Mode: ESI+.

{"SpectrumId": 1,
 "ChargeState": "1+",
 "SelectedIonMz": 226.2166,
 "data": [[72.082, 27, "C4H10N+ (loss of C10H18O)"], [86.097, 42, "C5H12N+ (loss of C9H16O)"], [100.113, 17, "C6H14N+ (loss of C8H14O)"], [112.113, 4, "C7H14N+ (loss of C7H14O)"], [123.117, 3, "C9H15+ (loss of C5H13NO)"], [126.128, 8, "C8H16N+ (loss of C6H12O)"], [127.123, 6], [141.127, 4, "C9H17O+ (loss of C5H11N)"], [169.170, 14], [226.217, 100, "C14H28NO+ precursor"]]}
Likely formula C14H27NO ([M+H]+, ion C14H28NO+). Eluted at 24.1 min. Collision energy 30.

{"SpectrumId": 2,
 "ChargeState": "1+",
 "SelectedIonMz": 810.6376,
 "data": [[57.034, 36, "C3H5O+"], [57.071, 87, "C4H9+"], [71.086, 100, "C5H11+"], [85.102, 69, "C6H13+"], [86.097, 11, "C5H12N+"], [146.982, 11], [262.253, 10, "C18H32N+"], [264.269, 69, "C18H34N+"], [282.279, 9, "C18H36NO+"], [627.589, 25, "C46H75+ (loss of CH14NO7P)"]]}
Best ion formula, uncertain: C47H89NO7P+. This spectrum alone may not be enough to confirm it. Eluted at 24.1 min. Collision energy 30.

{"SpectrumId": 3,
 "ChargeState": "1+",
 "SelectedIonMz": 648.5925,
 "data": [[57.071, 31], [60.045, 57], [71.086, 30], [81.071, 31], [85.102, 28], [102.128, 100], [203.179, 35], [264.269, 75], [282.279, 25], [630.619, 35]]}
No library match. No formula scored well. Small ions: 102.128 C6H16N+, 85.102 C6H13+, 81.071 C6H9+, 71.086 C5H11+. Eluted at 24.0 min. Collision energy 30.

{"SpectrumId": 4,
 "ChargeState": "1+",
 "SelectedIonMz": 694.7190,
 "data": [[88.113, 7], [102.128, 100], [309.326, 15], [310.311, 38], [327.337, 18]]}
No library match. Tentative formulas, best first: C44H92N3O2+ (score 0.41, explains 91%). Small ions: 102.128 C6H16N+, 88.113 C5H14N+. Eluted at 24.1 min. Collision energy 30.

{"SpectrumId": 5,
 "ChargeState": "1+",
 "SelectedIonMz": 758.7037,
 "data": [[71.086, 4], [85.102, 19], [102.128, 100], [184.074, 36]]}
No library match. No formula scored well. Small ions: 102.128 C6H16N+, 85.102 C6H13+. Eluted at 24.0 min. Collision energy 30.

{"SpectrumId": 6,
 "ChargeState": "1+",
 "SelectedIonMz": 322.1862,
 "data": [[57.034, 16, "C3H5O+"], [60.082, 51], [69.034, 10, "C4H5O+"], [74.097, 100], [95.086, 10, "C7H11+"], [97.065, 16, "C6H9O+"], [99.045, 18, "C5H7O2+"], [102.128, 23], [111.081, 22, "C7H11O+"], [113.060, 15, "C6H9O2+"]]}
Best ion formula, uncertain: C14H28NO7+. Eluted at 23.9 min. Collision energy 30.

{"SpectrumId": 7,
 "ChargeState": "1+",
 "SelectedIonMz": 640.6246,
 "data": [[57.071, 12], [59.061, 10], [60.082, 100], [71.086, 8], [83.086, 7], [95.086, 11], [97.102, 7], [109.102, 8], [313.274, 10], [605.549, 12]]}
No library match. No formula scored well. Small ions: 109.102 C8H13+, 97.102 C7H13+, 95.086 C7H11+, 83.086 C6H11+, 71.086 C5H11+. Eluted at 24.1 min. Collision energy 30.

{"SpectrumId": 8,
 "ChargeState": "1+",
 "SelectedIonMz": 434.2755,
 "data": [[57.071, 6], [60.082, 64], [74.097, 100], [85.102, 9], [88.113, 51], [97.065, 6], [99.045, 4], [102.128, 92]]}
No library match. No formula scored well. Small ions: 102.128 C6H16N+, 97.065 C6H9O+, 88.113 C5H14N+, 85.102 C6H13+, 74.097 C4H12N+. Eluted at 23.9 min. Collision energy 30.

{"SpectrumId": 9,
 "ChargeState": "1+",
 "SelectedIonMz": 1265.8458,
 "data": [[252.269, 11, "C17H34N+"], [264.269, 100, "C18H34N+"], [274.092, 6, "C11H16NO7+"], [282.279, 13, "C18H36NO+"]]}
Tentatively GM3 d18:1/24:0, CCCCCCCCCCCCCC=CC(O)C(COC1OC(CO)C(OC2OC(CO)C(O)C(OC3(C(=O)O)CC(O)C(NC(C)=O)C(C(O)C(O)CO)O3)C2O)C(O)C1O)NC(=O)CCCCCCCCCCCCCCCCCCCCCCC or a related isomer (C65H120N2O21, [M+H]+). Class: Sphingolipids. Eluted at 24.1 min. Collision energy 30.
Chance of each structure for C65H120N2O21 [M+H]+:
- GM3 d18:1/24:0, CCCCCCCCCCCCCC=CC(O)C(COC1OC(CO)C(OC2OC(CO)C(O)C(OC3(C(=O)O)CC(O)C(NC(C)=O)C(C(O)C(O)CO)O3)C2O)C(O)C1O)NC(=O)CCCCCCCCCCCCCCCCCCCCCCC (0.63)
- none of these (0.37)

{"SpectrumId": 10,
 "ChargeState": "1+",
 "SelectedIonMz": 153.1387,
 "data": [[93.070, 2, "C7H9+ (loss of C2H8N2)"], [95.050, 1], [107.086, 1, "C8H11+ (loss of CH6N2)"], [111.081, 3], [124.100, 1], [125.096, 1], [153.139, 100, "C9H17N2+ precursor"]]}
Best ion formula, uncertain: C9H17N2+. Eluted at 24.1 min. Collision energy 30.

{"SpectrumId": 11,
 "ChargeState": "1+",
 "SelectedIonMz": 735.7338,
 "data": [[85.102, 5, "C6H13+"], [102.128, 68, "C6H16N+"], [184.074, 29], [236.237, 5, "C16H30N+"], [238.253, 6, "C16H32N+"], [250.253, 70, "C17H32N+"], [252.269, 13, "C17H34N+"], [264.269, 100, "C18H34N+"], [268.264, 10, "C17H34NO+"], [282.279, 14, "C18H36NO+"]]}
Likely formula C47H91NO3 ([M+NH4]+, ion C47H95N2O3+). Eluted at 24.1 min. Collision energy 30.

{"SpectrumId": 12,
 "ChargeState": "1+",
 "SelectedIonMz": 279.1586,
 "data": [[57.071, 8, "C4H9+"], [149.024, 100, "C8H5O3+ (loss of C8H18O)"]]}
Likely formula C16H22O4 ([M+H]+, ion C16H23O4+). Class: Benzene and substituted derivatives. Eluted at 24.0 min. Collision energy 30.
Chance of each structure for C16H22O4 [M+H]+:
- Dibutyl phthalate, CCCCOC(=O)c1ccccc1C(=O)OCCCC (0.30)
- Diisobutyl phthalate, CC(C)COC(=O)c1ccccc1C(=O)OCC(C)C (0.07)
- none of these (0.63)

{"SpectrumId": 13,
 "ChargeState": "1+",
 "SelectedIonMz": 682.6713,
 "data": [[60.082, 5], [85.102, 15, "C6H13+"], [102.128, 100]]}
Best ion formula, uncertain: C43H88NO4+. Eluted at 24.1 min. Collision energy 30.

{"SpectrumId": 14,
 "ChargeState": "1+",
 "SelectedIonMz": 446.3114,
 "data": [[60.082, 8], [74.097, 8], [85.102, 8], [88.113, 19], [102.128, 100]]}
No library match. Tentative formulas, best first: C23H44NO7+ (score 0.87, explains 83%). Under C23H44NO7+: main product ions: 102.128 C6H16N+, 88.113 C5H14N+, 85.102 C6H13+, 74.097 C4H12N+, 60.082 C3H10N+. Eluted at 24.0 min. Collision energy 30.

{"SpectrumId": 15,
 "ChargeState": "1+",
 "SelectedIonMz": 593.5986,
 "data": [[309.326, 22, "C20H41N2+"], [310.310, 100, "C20H40NO+"], [327.337, 18, "C20H43N2O+"]]}
Likely CCCCCCCCCCCCCCCCCC(=O)NCCNC(=O)CCCCCCCCCCCCCCCCC or a close isomer (C38H76N2O2, [M+H]+). Class: Fatty Acyls. Eluted at 24.1 min. Collision energy 30.
Chance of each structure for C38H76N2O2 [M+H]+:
- CCCCCCCCCCCCCCCCCC(=O)NCCNC(=O)CCCCCCCCCCCCCCCCC (0.75)
- none of these (0.25)

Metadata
Sample origin: Homo sapiens
Acquired on: Thermo Q Exactive Orbitrap
Material: pancreatic cancer cells
Extract: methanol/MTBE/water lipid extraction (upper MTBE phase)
Strain: MiaPaCa-2
Sample: chromatography: Reversed phase; Cadenza CD-C18 HPLC column (3.0 μm) 2.0 mm i.d. x 150 mm length (Imtakt, CD025)
Data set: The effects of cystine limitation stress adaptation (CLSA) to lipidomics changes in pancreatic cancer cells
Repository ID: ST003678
